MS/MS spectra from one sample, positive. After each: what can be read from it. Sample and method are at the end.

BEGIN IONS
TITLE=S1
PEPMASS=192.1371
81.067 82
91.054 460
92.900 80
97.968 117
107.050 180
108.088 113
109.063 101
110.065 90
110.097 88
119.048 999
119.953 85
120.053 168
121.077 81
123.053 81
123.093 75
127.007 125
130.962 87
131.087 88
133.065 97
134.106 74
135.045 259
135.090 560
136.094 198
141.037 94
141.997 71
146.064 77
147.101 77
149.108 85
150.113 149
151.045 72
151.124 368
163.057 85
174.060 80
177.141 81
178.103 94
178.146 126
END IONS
Best ion formula, uncertain: C12H18NO+. Some main peaks are unassigned, so the spectrum may be mixed. RT = 6.0 min

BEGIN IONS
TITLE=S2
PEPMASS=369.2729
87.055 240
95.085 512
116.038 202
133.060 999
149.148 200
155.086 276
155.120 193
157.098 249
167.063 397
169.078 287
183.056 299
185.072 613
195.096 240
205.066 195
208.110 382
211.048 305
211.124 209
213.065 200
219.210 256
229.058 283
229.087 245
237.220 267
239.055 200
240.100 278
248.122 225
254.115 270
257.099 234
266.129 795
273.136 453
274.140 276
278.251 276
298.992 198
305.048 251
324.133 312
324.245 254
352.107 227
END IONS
Small ions: 87.055 C3H7N2O+. RT = 5.1 min

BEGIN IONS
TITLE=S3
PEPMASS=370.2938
79.056 120 C6H7+
85.065 117 C5H9O+
86.098 850 C5H12N+
95.088 271
95.105 144
99.081 124 C6H11O+
105.034 159 C7H5O+
105.996 122
109.103 409 C8H13+
110.049 144
110.104 119
112.087 115
118.085 250 C5H12NO2+
119.087 264 C9H11+
125.092 164
132.100 999 C6H14NO2+
133.105 172
137.135 189
146.106 114
147.119 222
149.132 184 C11H17+
151.110 152 C10H15O+
161.131 115 C12H17+
163.151 129
172.038 119
180.106 120
185.127 284
199.081 120
203.178 232 C15H23+
216.124 140 C10H18NO4+
221.193 114
237.189 125
239.206 214
281.053 124
324.286 312
352.275 139
END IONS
Best ion formula, uncertain: C21H40NO4+. Estimated probability 0.68. RT = 6.3 min

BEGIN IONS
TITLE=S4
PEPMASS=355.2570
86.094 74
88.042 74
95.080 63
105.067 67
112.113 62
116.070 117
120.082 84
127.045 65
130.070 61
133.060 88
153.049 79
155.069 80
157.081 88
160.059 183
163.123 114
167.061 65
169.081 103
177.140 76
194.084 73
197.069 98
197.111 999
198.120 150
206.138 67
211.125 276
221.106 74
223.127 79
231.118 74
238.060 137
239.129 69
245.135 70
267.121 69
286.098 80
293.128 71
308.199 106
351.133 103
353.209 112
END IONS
Small ions: 116.070 C5H10NO2+, 112.113 C7H14N+. RT = 4.8 min

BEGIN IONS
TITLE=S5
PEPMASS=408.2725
93.069 56 C7H9+
101.061 53 C5H9O2+
105.053 61
110.070 129
115.087 54
119.050 122 C8H7O+
123.045 122 C7H7O2+
129.098 154
136.076 999 C8H10NO+
136.121 70
137.077 144
147.044 101 C9H7O2+
147.085 58
151.982 53
155.042 136
156.080 78 C11H10N+
157.105 53
165.054 841 C9H9O3+
166.058 121
182.080 507 C9H12NO3+
183.082 79
215.108 67 C14H15O2+
225.040 53
229.155 91
233.132 73
267.124 95 C14H19O5+
274.216 73 C18H28NO+
290.150 53
300.155 65
318.242 132 C20H32NO2+ (loss of C3H6O3)
326.266 96 C19H36NO3+ (loss of C4H2O2)
349.802 57
360.247 65
390.223 67
390.256 54
404.313 52
END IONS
C23H38NO5+; most likely C23H37NO5 as [M+H]+. No structure assigned. Likely class: Carboxylic acids and derivatives. Estimated probability 0.82. RT = 5.4 min

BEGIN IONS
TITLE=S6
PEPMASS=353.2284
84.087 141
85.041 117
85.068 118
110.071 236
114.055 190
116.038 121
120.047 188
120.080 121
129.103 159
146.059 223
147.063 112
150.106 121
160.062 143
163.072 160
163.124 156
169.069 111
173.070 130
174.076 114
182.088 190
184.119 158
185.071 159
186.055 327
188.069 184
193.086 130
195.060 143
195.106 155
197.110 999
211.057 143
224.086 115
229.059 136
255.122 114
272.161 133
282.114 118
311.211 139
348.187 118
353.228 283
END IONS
Small ions: 85.041 C3H5N2O+. RT = 4.8 min

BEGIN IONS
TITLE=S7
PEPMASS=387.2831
82.047 102
84.079 110 C5H10N+
88.041 106 C3H6NO2+
95.064 107
95.084 147 C7H11+
96.083 100 C6H10N+
98.070 96
116.034 222 C4H6NO3+
117.077 127
120.083 201 C8H10N+
121.097 146 C4H13N2O2+
133.061 999 C4H9N2O3+
135.118 194 C10H15+
139.089 134
149.124 141
156.075 104
156.099 107
157.108 102
166.065 105 C12H8N+
175.121 101
181.159 179 C12H21O+
217.197 116
219.207 152 C11H27N2O2+
226.159 119
237.100 135
237.223 205 C16H29O+
253.141 126
259.158 109
278.112 109
280.149 145
306.241 207 C19H32NO2+ (loss of CH7NO3)
324.249 119
340.173 125
341.195 106
352.239 317
353.251 130
END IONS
Best ion formula, uncertain: C20H39N2O5+. This scan alone may not settle the call. Estimated probability 0.78. RT = 5.3 min

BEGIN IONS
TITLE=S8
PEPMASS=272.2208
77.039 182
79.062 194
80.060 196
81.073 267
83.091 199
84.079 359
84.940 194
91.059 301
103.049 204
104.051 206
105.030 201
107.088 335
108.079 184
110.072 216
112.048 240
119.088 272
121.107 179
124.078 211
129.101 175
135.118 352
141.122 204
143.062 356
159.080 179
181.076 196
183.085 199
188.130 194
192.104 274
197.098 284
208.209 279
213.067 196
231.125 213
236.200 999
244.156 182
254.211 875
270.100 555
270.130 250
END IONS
Best ion formula, uncertain: C15H30NO3+. RT = 4.3 min

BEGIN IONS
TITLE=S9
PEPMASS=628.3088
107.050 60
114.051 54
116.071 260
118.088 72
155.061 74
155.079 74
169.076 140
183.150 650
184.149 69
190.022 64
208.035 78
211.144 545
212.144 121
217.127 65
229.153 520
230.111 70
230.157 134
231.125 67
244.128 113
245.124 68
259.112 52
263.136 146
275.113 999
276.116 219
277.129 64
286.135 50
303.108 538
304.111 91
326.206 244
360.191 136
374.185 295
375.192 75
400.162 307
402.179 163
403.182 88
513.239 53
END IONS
Small ions: 118.088 C5H12NO2+, 116.071 C5H10NO2+. RT = 4.3 min

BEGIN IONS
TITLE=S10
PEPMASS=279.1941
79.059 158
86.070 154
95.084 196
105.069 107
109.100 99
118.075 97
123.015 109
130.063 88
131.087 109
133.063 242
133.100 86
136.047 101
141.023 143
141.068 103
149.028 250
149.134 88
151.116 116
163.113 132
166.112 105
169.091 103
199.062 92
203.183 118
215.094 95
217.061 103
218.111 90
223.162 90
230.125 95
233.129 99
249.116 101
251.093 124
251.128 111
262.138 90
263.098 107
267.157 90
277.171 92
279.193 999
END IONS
Ion formula C15H28NaO3+; adduct and structure open. This ion alone may not settle the call. RT = 6.2 min

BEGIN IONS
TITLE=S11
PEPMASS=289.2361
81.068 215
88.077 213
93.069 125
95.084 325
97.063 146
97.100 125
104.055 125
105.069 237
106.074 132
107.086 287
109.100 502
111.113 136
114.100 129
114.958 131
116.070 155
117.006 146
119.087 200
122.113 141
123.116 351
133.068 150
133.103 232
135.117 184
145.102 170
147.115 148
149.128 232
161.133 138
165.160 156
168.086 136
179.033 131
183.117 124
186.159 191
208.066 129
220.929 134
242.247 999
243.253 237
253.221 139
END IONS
Small ions: 97.100 C7H13+, 88.077 C4H10NO+. RT = 5.4 min

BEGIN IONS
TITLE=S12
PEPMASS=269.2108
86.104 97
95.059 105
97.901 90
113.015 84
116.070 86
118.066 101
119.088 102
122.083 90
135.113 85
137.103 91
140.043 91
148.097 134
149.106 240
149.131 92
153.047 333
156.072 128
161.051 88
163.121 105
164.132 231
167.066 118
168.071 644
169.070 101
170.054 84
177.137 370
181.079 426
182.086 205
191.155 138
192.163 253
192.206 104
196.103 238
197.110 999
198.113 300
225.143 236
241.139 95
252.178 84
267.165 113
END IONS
No confident match or formula. RT = 5.8 min

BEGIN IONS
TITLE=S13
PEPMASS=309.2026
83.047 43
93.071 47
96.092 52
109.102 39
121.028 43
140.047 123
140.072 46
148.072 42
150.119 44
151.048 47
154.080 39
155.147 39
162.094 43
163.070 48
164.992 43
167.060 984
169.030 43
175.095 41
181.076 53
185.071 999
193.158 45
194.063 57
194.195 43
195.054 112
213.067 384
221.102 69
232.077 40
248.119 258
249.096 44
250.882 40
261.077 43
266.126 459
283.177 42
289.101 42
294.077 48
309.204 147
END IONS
Best ion formula, uncertain: C16H30NaO4+. This ion alone may not settle the call. Some main peaks are unassigned, so the spectrum may be mixed. RT = 5.7 min

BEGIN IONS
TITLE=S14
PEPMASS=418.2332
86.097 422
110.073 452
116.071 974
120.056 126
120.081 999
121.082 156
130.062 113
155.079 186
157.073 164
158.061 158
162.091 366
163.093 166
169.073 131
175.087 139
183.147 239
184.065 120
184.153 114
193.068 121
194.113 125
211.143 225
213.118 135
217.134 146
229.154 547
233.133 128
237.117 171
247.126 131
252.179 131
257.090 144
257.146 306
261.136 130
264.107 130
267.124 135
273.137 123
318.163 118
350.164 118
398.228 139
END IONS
Losses from the precursor: HF to 398.228. Small ions: 116.071 C5H10NO2+, 86.097 C5H12N+. RT = 4.3 min

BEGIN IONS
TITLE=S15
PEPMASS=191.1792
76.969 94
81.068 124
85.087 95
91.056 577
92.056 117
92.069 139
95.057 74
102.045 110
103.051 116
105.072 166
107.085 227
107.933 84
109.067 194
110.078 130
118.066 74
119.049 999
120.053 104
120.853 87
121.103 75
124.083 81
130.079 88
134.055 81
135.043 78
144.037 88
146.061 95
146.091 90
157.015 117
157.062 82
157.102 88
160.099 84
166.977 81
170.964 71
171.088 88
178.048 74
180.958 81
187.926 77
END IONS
Small ions: 121.103 C9H13+. RT = 5.6 min

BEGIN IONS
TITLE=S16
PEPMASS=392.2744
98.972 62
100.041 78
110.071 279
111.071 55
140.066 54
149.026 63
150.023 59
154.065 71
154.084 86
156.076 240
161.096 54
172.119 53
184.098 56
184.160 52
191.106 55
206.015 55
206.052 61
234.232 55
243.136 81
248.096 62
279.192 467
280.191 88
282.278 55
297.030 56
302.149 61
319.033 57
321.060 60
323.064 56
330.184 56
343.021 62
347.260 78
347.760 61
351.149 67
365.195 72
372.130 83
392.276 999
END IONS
Best ion formula, uncertain: C23H38NO4+. This scan alone may not settle the call. RT = 6.3 min

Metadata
Source given for the study: environmental samples
Mass spectrometer: maXis
Study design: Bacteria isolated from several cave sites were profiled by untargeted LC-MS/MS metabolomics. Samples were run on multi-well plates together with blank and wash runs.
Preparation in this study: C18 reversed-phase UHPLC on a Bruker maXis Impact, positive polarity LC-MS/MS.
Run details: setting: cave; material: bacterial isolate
Project: Cave Bacteria Metabolic Profiling
MassIVE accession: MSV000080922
